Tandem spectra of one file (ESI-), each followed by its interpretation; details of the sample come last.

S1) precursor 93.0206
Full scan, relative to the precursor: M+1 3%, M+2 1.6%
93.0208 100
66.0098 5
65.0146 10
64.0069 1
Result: C3HN4-; most likely C3H2N4 as [M-H]-. No structure assigned. Eluted at 8.4 min. Energy setting: 40.

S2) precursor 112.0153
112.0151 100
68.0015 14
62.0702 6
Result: C3H2N3O2-; most likely C3H3N3O2 as [M-H]-. No structure assigned. A better scan would help confirm this. Estimated probability 0.74. The spectrum may be mixed. Eluted at 8.3 min. Energy setting: 40.
Possible structures for C3H3N3O2 [M-H]- (probability): 28% Nitroimidazole, O=[N+]([O-])c1ncc[nH]1 | 72% none of these
Annotated peaks: 68.0015 C2N2O-• | 112.0151 C3H2N3O2- (precursor)

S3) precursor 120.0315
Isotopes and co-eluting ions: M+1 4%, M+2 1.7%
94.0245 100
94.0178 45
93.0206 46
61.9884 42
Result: Ion formula probably C4H2N5-. Much of the strong signal is not assigned to this ion. Eluted at 8.3 min. Energy setting: 40.

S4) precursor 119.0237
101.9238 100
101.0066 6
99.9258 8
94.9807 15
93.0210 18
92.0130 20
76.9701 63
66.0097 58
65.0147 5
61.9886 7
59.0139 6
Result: Small ions: 59.0139 C2H3O2-. The spectrum may be mixed. Eluted at 8.3 min. Energy setting: 40.

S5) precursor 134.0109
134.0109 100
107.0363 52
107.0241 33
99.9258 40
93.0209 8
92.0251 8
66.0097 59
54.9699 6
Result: Unknown. The spectrum may be mixed. Eluted at 8.4 min. Energy setting: 40.

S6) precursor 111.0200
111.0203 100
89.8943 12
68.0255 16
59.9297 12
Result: Ion formula probably C4H3N2O2-. Eluted at 8.3 min. Energy setting: 30.

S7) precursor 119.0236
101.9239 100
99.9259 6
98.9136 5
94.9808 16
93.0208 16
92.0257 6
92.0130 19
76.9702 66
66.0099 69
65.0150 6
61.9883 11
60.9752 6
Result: No annotation. The spectrum may be mixed. Eluted at 8.4 min. Energy setting: 40.

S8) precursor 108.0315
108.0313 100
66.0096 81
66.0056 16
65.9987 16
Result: C3H2N5-; most likely C3H3N5 as [M-H]-. No structure assigned. Estimated probability 0.78. Eluted at 8.3 min. Energy setting: 40.

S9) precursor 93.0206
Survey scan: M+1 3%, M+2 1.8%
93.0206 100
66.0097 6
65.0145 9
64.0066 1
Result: C3HN4-; most likely C3H2N4 as [M-H]-. No structure assigned. Eluted at 8.3 min. Energy setting: 40.

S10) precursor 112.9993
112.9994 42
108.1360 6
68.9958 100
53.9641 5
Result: C3HN2O3-; most likely C3H2N2O3 as [M-H]-. No structure assigned. Much of the strong signal is not assigned to this ion. The spectrum may be mixed. Eluted at 8.4 min. Energy setting: 40.

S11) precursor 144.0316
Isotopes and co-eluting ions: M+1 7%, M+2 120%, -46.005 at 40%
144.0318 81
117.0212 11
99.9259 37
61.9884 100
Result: Ion formula probably C6H2N5-. Much of the strong signal is not assigned to this ion. Eluted at 8.4 min. Energy setting: 40.

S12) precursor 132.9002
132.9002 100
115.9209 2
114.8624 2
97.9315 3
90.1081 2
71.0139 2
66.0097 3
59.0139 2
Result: Likely inorganic or metal-containing ion. A better scan would help confirm this. Estimated probability 0.78. Eluted at 8.4 min. Energy setting: 40.

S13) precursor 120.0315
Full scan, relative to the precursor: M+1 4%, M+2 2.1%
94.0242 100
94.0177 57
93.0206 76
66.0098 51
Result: C4H2N5-; most likely C4H3N5 as [M-H]-. No structure assigned. Much of the strong signal is not assigned to this ion. Eluted at 8.4 min. Energy setting: 40.

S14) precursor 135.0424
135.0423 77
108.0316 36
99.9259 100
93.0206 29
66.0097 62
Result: C4H3N6-; most likely C4H4N6 as [M-H]-. No structure assigned. Estimated probability 0.99. The spectrum may be mixed. Eluted at 8.3 min. Energy setting: 40.
Possible structures for C4H4N6 [M-H]- (probability): 5% [1,2,4]triazolo[1,5-a][1,3,5]triazin-7-amine, Nc1ncnc2ncnn12 | 5% 4,6-diamino-1,3,5-triazine-2-carbonitrile, N#Cc1nc(N)nc(N)n1 | 3% N=c1nc2nc[nH]nc-2[nH]1 (in silico) | 87% none of these

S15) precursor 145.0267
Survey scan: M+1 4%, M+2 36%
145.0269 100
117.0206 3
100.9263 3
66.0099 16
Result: Ion formula probably C5HN6-. Eluted at 8.4 min. Energy setting: 40.

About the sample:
Mass spectrometer: Thermo Orbitrap Exploris 120
Run type: pooled QC
This injection: material: Colon; chromatography: HILIC; Atlantis Premier BEH Z-HILIC Column (2.1 × 100 mm, 1.7 μm)
Study: Metabolic Flux Analysis of Glycolysis and the Pentose Phosphate Pathway Using U-¹³C-Glucose Stable Isotope Tracing in WT type and TIGAR-knockout HIEC-6 cells
